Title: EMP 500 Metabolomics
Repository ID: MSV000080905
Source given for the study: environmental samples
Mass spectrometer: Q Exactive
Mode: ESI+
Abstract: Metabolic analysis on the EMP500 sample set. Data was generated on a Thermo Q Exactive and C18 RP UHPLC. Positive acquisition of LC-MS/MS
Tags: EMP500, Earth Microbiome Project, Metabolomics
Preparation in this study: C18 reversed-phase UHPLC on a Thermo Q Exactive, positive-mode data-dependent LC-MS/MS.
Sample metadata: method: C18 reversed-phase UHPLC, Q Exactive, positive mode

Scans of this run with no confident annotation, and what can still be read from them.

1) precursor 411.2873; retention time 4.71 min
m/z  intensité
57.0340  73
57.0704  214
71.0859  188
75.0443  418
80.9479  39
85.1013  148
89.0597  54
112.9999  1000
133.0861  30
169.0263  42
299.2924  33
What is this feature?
[M+H]+ of C20H43O6P; a weak lead is mlpa(O-16:0), CCCCCCCCCCCCCCCCOCC(O)COP(=O)(O)OC or something close to it.
Chance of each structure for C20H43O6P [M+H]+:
- mlpa(O-16:0), CCCCCCCCCCCCCCCCOCC(O)COP(=O)(O)OC 64%
- none of these 36%

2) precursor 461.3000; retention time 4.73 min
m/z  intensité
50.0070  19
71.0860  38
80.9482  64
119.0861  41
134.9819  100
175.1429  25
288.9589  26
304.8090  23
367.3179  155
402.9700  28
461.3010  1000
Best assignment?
Best ion formula, uncertain: C22H47NaO6P+.
Chance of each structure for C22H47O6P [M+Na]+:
- CCCCCCCCCCCCCCCCOCC(COCC)OP(=O)(O)OC 46%
- mLPA(O-18:0), CCCCCCCCCCCCCCCCCCOCC(O)COP(=O)(O)OC 25%
- none of these 29%

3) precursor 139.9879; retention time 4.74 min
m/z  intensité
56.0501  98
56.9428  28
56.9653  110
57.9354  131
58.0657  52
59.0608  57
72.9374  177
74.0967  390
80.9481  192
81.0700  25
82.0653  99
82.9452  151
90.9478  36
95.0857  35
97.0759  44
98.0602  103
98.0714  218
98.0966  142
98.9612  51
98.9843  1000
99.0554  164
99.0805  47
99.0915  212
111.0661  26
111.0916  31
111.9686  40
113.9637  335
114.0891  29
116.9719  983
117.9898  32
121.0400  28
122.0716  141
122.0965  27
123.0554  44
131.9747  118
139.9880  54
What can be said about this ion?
Reads as inorganic or metal-containing ion. A better scan would help confirm this.

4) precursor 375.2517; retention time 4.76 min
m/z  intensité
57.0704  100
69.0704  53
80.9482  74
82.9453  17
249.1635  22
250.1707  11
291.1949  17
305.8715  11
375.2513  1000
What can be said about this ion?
Best ion formula, uncertain: C23H35O4+. A better scan would help confirm this.

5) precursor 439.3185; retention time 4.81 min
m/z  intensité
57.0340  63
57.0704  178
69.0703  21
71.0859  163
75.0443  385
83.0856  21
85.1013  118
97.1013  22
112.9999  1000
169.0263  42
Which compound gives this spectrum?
[M+H]+ of C22H47O6P; a weak lead is mLPA(O-18:0), CCCCCCCCCCCCCCCCCCOCC(O)COP(=O)(O)OC or something close to it.
Chance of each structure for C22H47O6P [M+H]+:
- mLPA(O-18:0), CCCCCCCCCCCCCCCCCCOCC(O)COP(=O)(O)OC 70%
- none of these 30%

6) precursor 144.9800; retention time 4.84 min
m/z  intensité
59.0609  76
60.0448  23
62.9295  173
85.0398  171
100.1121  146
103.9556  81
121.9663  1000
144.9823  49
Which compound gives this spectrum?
No formula scored well. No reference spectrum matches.

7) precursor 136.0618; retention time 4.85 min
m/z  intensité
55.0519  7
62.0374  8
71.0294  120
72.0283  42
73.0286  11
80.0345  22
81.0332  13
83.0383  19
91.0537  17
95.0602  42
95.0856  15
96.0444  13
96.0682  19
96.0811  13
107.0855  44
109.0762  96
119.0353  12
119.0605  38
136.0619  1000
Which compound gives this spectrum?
Losses from the precursor: NH3 to 119.0353. Composition C5H6N5+; not identified further. A better scan would help confirm this.

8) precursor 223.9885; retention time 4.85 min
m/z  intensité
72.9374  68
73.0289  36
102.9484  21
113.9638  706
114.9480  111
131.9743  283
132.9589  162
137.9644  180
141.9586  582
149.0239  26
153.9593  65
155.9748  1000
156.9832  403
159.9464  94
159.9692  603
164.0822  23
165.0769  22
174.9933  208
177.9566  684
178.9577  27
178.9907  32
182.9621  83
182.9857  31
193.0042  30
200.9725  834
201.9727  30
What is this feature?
Reads as inorganic or metal-containing ion.

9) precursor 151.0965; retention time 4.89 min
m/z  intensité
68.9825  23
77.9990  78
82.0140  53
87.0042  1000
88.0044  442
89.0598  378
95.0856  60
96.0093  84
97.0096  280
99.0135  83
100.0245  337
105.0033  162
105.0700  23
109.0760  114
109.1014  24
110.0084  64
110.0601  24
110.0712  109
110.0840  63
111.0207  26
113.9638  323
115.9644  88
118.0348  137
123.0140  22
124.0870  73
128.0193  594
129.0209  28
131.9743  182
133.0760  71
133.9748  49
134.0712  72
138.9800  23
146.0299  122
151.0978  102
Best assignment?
Composition C6H15O4+; not identified further. Much of the strong signal is not assigned to this ion.

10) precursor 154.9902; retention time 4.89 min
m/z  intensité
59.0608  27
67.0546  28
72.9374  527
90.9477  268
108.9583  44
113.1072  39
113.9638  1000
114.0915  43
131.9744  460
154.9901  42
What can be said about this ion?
Reads as inorganic or metal-containing ion.

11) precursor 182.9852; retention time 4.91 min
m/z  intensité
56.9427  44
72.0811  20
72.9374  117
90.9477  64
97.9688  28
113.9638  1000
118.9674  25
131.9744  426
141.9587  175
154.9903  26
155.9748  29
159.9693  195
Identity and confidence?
Reads as inorganic or metal-containing ion.

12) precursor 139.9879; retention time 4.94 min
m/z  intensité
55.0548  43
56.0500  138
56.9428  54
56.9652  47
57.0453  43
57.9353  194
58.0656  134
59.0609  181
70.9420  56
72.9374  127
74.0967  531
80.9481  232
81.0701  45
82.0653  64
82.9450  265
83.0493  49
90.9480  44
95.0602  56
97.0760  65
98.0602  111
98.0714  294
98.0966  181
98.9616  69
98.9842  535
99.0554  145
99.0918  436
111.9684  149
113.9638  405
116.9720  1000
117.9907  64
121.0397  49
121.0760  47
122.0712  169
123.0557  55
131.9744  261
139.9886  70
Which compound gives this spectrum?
Reads as inorganic or metal-containing ion. A better scan would help confirm this.

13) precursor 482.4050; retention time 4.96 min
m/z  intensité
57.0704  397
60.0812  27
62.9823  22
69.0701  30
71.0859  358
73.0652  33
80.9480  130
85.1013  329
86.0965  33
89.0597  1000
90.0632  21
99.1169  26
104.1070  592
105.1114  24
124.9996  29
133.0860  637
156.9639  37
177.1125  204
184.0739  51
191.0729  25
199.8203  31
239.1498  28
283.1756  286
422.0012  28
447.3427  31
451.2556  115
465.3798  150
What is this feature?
Losses from the precursor: NH3 to 465.3798. Best ion formula, uncertain: C25H56NO7+.

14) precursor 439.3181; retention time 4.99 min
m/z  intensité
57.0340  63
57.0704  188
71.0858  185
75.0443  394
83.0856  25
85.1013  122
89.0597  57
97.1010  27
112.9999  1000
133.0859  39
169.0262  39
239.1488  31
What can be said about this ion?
[M+H]+ of C22H47O6P; a weak lead is mLPA(O-18:0), CCCCCCCCCCCCCCCCCCOCC(O)COP(=O)(O)OC or something close to it.
Chance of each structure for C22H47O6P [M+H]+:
- mLPA(O-18:0), CCCCCCCCCCCCCCCCCCOCC(O)COP(=O)(O)OC 70%
- none of these 30%

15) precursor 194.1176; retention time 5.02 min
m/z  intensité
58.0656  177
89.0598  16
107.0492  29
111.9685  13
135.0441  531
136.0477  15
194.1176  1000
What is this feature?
Losses from the precursor: C3H9N to 135.0441. Ion C11H16NO2+, likely [M]+ of C11H16NO2; structure open.
Chance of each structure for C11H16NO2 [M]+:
- (4-carboxyphenyl)methyl-trimethylazanium, C[N+](C)(C)Cc1ccc(C(=O)O)cc1 57%
- (3-carboxyphenyl)methyl-trimethylazanium, C[N+](C)(C)Cc1cccc(C(=O)O)c1 6%
- none of these 37%
